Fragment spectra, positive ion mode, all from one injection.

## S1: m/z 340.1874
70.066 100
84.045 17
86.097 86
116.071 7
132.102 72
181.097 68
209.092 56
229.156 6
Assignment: [M+H]+ of C16H25N3O5; a weak lead is CCC(C)C(NC(=O)C1CCC(=O)N1)C(=O)N1CCCC1C(=O)O or something close to it. Confidence 0.51. Observed at 4.2 min.
Assigned peaks: 70.066: C4H8N+; 84.045: C4H6NO+; 86.097: C5H12N+; 116.071: C5H10NO2+; 132.102: C6H14NO2+; 181.097: C9H13N2O2+; 209.092: C10H13N2O3+
Chance of each structure for C16H25N3O5 [M+H]+: CCC(C)C(NC(=O)C1CCC(=O)N1)C(=O)N1CCCC1C(=O)O (0.06); CC(C)CC(NC(=O)C1CCCN1C(=O)C1CCC(=O)N1)C(=O)O (in silico) (0.03); CCC(C)C(NC(=O)C1CCCN1C(=O)C1CCC(=O)N1)C(=O)O (in silico) (0.03); none of these (0.88)

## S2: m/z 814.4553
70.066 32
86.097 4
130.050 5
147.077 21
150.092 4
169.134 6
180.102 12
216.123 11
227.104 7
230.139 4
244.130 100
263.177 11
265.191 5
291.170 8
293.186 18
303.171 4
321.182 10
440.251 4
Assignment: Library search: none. No confident formula. Small ions: 169.134 C9H17N2O+, 147.077 C5H11N2O3+, 70.066 C4H8N+. Possible markers: 70.066 (proline immonium). Observed at 4.1 min.

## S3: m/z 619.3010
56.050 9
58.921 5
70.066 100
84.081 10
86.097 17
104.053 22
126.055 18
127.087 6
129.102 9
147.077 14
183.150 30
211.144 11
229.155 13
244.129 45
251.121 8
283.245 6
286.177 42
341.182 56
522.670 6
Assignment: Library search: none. No confident formula. Small ions: 147.077 C5H11N2O3+, 129.102 C6H13N2O+, 127.087 C6H11N2O+, 126.055 C6H8NO2+, 86.097 C5H12N+, 84.081 C5H10N+, 70.066 C4H8N+, 56.050 C3H6N+. Possible markers: 86.097 (leucine or isoleucine immonium), 70.066 (proline immonium). Observed at 4.0 min.

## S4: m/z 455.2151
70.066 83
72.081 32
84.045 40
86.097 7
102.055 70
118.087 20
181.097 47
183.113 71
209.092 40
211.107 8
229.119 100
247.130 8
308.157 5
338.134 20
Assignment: Ion C20H31N4O8+, likely [M+H]+ of C20H30N4O8; structure open. Likely class: Polypeptides. Confidence 0.87. Observed at 4.0 min.
Assigned peaks: 70.066: C4H8N+; 72.081: C4H10N+; 84.045: C4H6NO+; 86.097: C5H12N+; 102.055: C4H8NO2+; 118.087: C5H12NO2+; 181.097: C9H13N2O2+; 183.113: C9H15N2O2+; 209.092: C10H13N2O3+; 211.107: C10H15N2O3+; 229.119: C10H17N2O4+; 247.130: C10H19N2O5+; 338.134: C15H20N3O6+
Chance of each structure for C20H32N4O9 [M+H-H2O]+: CC(C)C(NC(=O)C(CCC(=O)O)NC(=O)C1CCCN1C(=O)C(N)CCC(=O)O)C(=O)O (in silico) (0.10); none of these (0.90)

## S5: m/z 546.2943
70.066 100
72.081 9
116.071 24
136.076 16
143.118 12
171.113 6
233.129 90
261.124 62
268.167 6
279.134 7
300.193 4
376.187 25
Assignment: [M+H]+ of C27H39N5O7; a weak lead is CC(N)C(=O)NC(C(=O)N1CCCC1C(=O)NC(Cc1ccc(O)cc1)C(=O)N1CCCC1C(=O)O)C(C)C or something close to it. Likely class: Polypeptides. Confidence 0.58. Observed at 4.0 min.
Assigned peaks: 70.066: C4H8N+; 72.081: C4H10N+; 116.071: C5H10NO2+; 136.076: C8H10NO+; 143.118: C7H15N2O+; 171.113: C8H15N2O2+; 233.129: C13H17N2O2+; 261.124: C14H17N2O3+; 268.167: C13H22N3O3+; 279.134: C14H19N2O4+; 376.187: C19H26N3O5+
Chance of each structure for C27H39N5O7 [M+H]+: CC(N)C(=O)NC(C(=O)N1CCCC1C(=O)NC(Cc1ccc(O)cc1)C(=O)N1CCCC1C(=O)O)C(C)C (0.58); none of these (0.42)

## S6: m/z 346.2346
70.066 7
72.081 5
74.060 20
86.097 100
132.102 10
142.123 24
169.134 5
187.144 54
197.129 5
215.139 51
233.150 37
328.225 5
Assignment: [M+H]+ of C16H31N3O5; a weak lead is Thr-Leu-Ile, CCC(C)C(NC(=O)C(CC(C)C)NC(=O)C(N)C(C)O)C(=O)O or something close to it. Likely class: Polypeptides. Confidence 0.52. Observed at 4.0 min.
Assigned peaks: 70.066: C4H8N+; 72.081: C4H10N+; 74.060: C3H8NO+; 86.097: C5H12N+; 132.102: C6H14NO2+; 142.123: C8H16NO+; 169.134: C9H17N2O+; 187.144: C9H19N2O2+; 197.129: C10H17N2O2+; 215.139: C10H19N2O3+; 233.150: C10H21N2O4+; 328.225: C16H30N3O4+ loss of H2O
Chance of each structure for C16H31N3O5 [M+H]+: Thr-Ile-Ile, CCC(C)C(NC(=O)C(NC(=O)C(N)C(C)O)C(C)CC)C(=O)O (0.13); Thr-Ile-Leu, CCC(C)C(NC(=O)C(N)C(C)O)C(=O)NC(CC(C)C)C(=O)O (0.07); Thr-Leu-Ile, CCC(C)C(NC(=O)C(CC(C)C)NC(=O)C(N)C(C)O)C(=O)O (0.05); none of these (0.75)

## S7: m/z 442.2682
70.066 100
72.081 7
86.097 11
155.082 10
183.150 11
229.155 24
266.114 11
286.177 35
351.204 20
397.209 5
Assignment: Ion C20H36N5O6+, likely [M+H]+ of C20H35N5O6; structure open. This scan alone may not settle the call. Confidence 0.80. Observed at 4.3 min.
Assigned peaks: 70.066: C4H8N+; 72.081: C4H10N+; 86.097: C5H12N+; 155.082: C7H11N2O2+; 183.150: C10H19N2O+; 229.155: C11H21N2O3+; 266.114: C12H16N3O4+; 286.177: C13H24N3O4+; 351.204: C17H27N4O4+ loss of C3H9NO2; 397.209: C18H29N4O6+ loss of C2H7N

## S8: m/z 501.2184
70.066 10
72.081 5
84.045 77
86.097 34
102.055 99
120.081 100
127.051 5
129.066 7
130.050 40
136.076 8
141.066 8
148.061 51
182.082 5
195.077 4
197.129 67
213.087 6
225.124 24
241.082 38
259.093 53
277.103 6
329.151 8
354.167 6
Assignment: Ion C21H33N4O10+, likely [M+H]+ of C21H32N4O10; structure open. Confidence 0.88. Observed at 3.9 min.
Assigned peaks: 70.066: C4H8N+; 72.081: C4H10N+; 84.045: C4H6NO+; 86.097: C5H12N+; 102.055: C4H8NO2+; 120.081: C8H10N+; 127.051: C5H7N2O2+; 129.066: C5H9N2O2+; 130.050: C5H8NO3+; 136.076: C8H10NO+; 141.066: C6H9N2O2+; 148.061: C5H10NO4+; 182.082: C9H12NO3+; 195.077: C9H11N2O3+; 197.129: C10H17N2O2+; 213.087: C9H13N2O4+; 225.124: C11H17N2O3+; 241.082: C10H13N2O5+; 259.093: C10H15N2O6+; 277.103: C10H17N2O7+; 329.151: C18H21N2O4+; 354.167: C16H24N3O6+
Chance of each structure for C21H32N4O10 [M+H]+: CC(C)CC(NC(=O)C1CCC(=O)N1)C(=O)NC(CCC(=O)O)C(=O)NC(CCC(=O)O)C(=O)O (in silico) (0.13); CCC(C)C(NC(=O)C1CCC(=O)N1)C(=O)NC(CCC(=O)O)C(=O)NC(CCC(=O)O)C(=O)O (in silico) (0.05); none of these (0.82)

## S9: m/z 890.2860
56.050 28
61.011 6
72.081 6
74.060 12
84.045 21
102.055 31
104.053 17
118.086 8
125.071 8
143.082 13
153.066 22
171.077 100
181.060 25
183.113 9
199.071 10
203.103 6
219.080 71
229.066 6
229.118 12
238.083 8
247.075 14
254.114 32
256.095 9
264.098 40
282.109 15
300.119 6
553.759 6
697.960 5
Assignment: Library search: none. No confident formula. Small ions: 171.077 C7H11N2O3+, 153.066 C7H9N2O2+, 143.082 C6H11N2O2+, 125.071 C6H9N2O+, 118.086 C5H12NO2+, 102.055 C4H8NO2+, 84.045 C4H6NO+, 74.060 C3H8NO+, 72.081 C4H10N+, 56.050 C3H6N+. Possible markers: 84.045 (glutamate or glutamine fragment). Observed at 4.1 min.

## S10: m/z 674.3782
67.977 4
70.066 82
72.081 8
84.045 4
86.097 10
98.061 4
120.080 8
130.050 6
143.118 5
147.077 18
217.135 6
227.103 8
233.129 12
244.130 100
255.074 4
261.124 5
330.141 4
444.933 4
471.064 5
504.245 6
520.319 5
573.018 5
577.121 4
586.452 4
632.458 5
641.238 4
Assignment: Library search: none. No confident formula. Small ions: 147.077 C5H11N2O3+, 143.118 C7H15N2O+, 130.050 C5H8NO3+, 120.080 C8H10N+, 86.097 C5H12N+, 72.081 C4H10N+, 70.066 C4H8N+. Possible markers: 70.066 (proline immonium). Observed at 4.0 min.

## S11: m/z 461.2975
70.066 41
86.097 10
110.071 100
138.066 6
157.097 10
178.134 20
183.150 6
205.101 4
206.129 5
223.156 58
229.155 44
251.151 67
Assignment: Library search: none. Formula candidates: C21H41N4O7+ (96% of fragment height). Small ions: 157.097 C7H13N2O2+, 138.066 C6H8N3O+, 110.071 C5H8N3+, 86.097 C5H12N+, 70.066 C4H8N+. Possible markers: 110.071 (histidine immonium), 70.066 (proline immonium). Observed at 4.0 min.

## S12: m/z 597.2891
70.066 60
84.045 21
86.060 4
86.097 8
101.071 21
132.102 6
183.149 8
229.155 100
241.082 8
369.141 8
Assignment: Ion C26H41N6O10+, likely [M+H]+ of C26H40N6O10; structure open. Confidence 0.82. Observed at 4.2 min.
Assigned peaks: 70.066: C4H8N+; 84.045: C4H6NO+; 86.060: C4H8NO+; 86.097: C5H12N+; 101.071: C4H9N2O+; 132.102: C6H14NO2+; 183.149: C10H19N2O+; 229.155: C11H21N2O3+; 241.082: C10H13N2O5+; 369.141: C15H21N4O7+

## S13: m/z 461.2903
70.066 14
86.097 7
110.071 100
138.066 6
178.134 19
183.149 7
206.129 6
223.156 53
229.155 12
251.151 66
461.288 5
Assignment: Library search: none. No confident formula. Small ions: 138.066 C6H8N3O+, 110.071 C5H8N3+, 86.097 C5H12N+, 70.066 C4H8N+. Possible markers: 110.071 (histidine immonium). Observed at 4.1 min.

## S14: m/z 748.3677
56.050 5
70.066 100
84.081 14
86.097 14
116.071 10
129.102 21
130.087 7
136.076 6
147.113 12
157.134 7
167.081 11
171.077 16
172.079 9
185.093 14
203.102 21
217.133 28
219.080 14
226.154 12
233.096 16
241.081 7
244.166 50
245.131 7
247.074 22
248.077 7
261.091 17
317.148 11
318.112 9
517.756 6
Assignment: [M+H]+ of C35H53N7O9S; probably CSCCC(NC(=O)C(N)CCC(=O)O)C(=O)N1CCCC1C(=O)NC(Cc1ccccc1)C(=O)N1CCCC1C(=O)NC(CCCCN)C(=O)O or a near isomer. Likely class: Polypeptides. Confidence 0.74. Observed at 4.0 min.
Assigned peaks: 56.050: C3H6N+; 70.066: C4H8N+; 84.081: C5H10N+; 86.097: C5H12N+; 116.071: C5H10NO2+; 129.102: C6H13N2O+; 130.087: C6H12NO2+; 136.076: C8H10NO+; 147.113: C6H15N2O2+; 157.134: C8H17N2O+; 167.081: C8H11N2O2+; 171.077: C7H11N2O3+; 172.079: C8H14NOS+; 185.093: C8H13N2O3+; 217.133: C13H17N2O+; 226.154: C9H18N6O+•; 241.081: C10H13N2O5+; 244.166: C11H22N3O3+
Chance of each structure for C35H53N7O9S [M+H]+: CSCCC(NC(=O)C(N)CCC(=O)O)C(=O)N1CCCC1C(=O)NC(Cc1ccccc1)C(=O)N1CCCC1C(=O)NC(CCCCN)C(=O)O (0.74); none of these (0.26)

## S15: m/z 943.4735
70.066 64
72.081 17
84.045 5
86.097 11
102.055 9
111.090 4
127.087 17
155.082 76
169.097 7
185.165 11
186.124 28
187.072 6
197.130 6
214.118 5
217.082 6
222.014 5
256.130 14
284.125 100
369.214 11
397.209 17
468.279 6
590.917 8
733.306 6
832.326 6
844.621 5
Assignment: Ion C40H67N10O16+, likely [M+H]+ of C40H66N10O16; structure open. Confidence 0.73. Observed at 4.2 min.
Assigned peaks: 70.066: C4H8N+; 72.081: C4H10N+; 84.045: C4H6NO+; 86.097: C5H12N+; 102.055: C4H8NO2+; 127.087: C6H11N2O+; 155.082: C7H11N2O2+; 169.097: C8H13N2O2+; 185.165: C10H21N2O+; 186.124: C8H16N3O2+; 197.130: C10H17N2O2+; 214.118: C9H16N3O3+; 217.082: C8H13N2O5+; 256.130: C11H18N3O4+; 284.125: C12H18N3O5+

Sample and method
Mass spectrometer: Q Exactive
Preparation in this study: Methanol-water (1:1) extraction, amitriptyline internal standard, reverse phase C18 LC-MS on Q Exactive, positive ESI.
Time: 0 h
Medium: diluted BHI
Run type: medium control
Method: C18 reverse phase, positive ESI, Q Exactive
Setting: anaerobic
Extract: methanol-water (1:1)
Treatment: IQ
Title: Bacteroides thetaiotaomicron
